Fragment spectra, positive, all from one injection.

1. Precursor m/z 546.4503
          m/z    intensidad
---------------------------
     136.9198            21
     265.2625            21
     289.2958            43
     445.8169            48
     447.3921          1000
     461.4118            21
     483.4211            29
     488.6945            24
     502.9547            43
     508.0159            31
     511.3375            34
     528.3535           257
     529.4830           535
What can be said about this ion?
Ion formula probably C34H60NO4+. This scan alone may not settle the call. Some main peaks are unassigned, so the spectrum may be mixed. Retention 46.2 min.

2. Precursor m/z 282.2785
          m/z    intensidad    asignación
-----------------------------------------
      95.0852            82      C7H11+
      97.1009           129      C7H13+
     100.0755            54    C5H10NO+
     109.1010            64      C8H13+
     111.0803            44     C7H11O+
     111.1167            95      C8H15+
     114.0912           106    C6H12NO+
     121.1011            69      C9H13+
     123.1168            46      C9H15+
     125.0961            51     C8H13O+
     128.1069            87    C7H14NO+
     135.1169           116     C10H15+
     139.1118            52     C9H15O+
     142.1227            60    C8H16NO+
     149.1324            99     C11H17+
     156.1383            50    C9H18NO+
     163.1481            75
     170.1538            44   C10H20NO+
     177.1637            46
     247.2421           343 C18H31+ (H2O + NH3 lost)
     265.2524           310 C18H33O+ (NH3 lost)
     282.2792          1000   precursor
Annotation?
A weak lead: FA 18:1 amide, C18H35NO, [M+H]+. Retention 46.3 min.

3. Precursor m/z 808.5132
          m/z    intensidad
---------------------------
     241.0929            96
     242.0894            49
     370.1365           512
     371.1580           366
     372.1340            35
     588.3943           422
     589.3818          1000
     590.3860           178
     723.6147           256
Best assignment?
Ion formula probably C48H69N3NaO6+. The selected precursor is its M+2 isotope peak. Retention 46.1 min.

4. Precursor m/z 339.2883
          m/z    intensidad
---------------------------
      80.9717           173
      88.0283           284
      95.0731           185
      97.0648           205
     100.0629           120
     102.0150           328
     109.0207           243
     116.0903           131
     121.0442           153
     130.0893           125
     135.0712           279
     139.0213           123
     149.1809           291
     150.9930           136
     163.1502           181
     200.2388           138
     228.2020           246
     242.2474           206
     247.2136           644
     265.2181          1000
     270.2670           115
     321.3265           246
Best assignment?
Ion formula probably C21H39O3+. This scan alone may not settle the call. Some main peaks are unassigned, so the spectrum may be mixed. Retention 46.6 min.

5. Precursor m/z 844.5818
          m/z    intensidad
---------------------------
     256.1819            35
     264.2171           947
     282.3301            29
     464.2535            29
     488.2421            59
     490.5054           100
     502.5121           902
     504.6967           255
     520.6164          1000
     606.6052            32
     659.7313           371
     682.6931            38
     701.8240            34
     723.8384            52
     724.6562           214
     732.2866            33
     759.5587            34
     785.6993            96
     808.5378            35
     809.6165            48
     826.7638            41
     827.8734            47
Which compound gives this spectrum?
Ion formula probably C49H83NO8P+. This scan alone may not settle the call. Retention 46.0 min.

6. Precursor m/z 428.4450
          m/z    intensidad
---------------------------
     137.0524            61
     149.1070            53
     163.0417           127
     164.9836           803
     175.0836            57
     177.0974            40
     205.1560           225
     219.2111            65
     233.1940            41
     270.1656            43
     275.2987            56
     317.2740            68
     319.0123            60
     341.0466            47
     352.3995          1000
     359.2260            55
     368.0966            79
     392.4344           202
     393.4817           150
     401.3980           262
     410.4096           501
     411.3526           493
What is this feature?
The ion is C27H58NO2+. This scan alone may not settle the call. Some main peaks are unassigned, so the spectrum may be mixed. Retention 46.5 min.

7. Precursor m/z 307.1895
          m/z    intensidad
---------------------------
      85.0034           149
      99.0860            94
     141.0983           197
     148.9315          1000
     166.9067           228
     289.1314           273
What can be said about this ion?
The ion is C18H27O4+. This scan alone may not settle the call. Some main peaks are unassigned, so the spectrum may be mixed. Retention 46.4 min.

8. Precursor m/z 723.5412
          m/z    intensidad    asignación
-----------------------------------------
     146.9818           129  C2H5NaO4P+
     500.4823            34
     518.4929            24
     540.4747          1000 C34H63NNaO2+
     664.4669           279 C36H68NNaO6P+ (C3H9N lost)
     723.5425            21   precursor
Which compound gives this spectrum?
A weak lead: SM 34:2;O2, C39H77N2O6P, [M+Na]+. Retention 46.1 min.

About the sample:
Organism or sample type: Homo sapiens
Acquired on: LTQ Orbitrap Velos
Study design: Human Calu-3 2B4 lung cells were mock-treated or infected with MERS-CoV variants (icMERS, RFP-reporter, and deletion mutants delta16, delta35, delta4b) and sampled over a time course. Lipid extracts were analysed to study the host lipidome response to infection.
Sample: material: Calu-3 2B4 cells; method: lipidomics, positive mode; time: 24 hours; treatment: mock infection
Data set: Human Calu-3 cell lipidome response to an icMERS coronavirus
